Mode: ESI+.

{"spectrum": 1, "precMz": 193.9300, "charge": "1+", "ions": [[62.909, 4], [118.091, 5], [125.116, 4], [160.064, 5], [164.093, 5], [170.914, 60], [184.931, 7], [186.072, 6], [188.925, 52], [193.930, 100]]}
Likely inorganic or metal-containing ion. Observed at 149 s.

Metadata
Sample origin: Caenorhabditis elegans
MS platform: Q Exactive HF
Preparation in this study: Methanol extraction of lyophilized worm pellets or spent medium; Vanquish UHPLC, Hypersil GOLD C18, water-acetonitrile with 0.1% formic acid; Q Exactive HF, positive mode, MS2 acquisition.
Study design: Comparative metabolomics of C. elegans mutants lacking lysosome-related organelles (glo-1) or carboxylesterases (cest genes) against wild type, to find which modular ascarosides and glucosides depend on them. Worm body (endo) and spent medium (exo) extracts were analysed.
Sample metadata: genotype: glo-1 null mutant; material: worm body (endo-metabolome); method: MS2 acquisition: top5
Dataset: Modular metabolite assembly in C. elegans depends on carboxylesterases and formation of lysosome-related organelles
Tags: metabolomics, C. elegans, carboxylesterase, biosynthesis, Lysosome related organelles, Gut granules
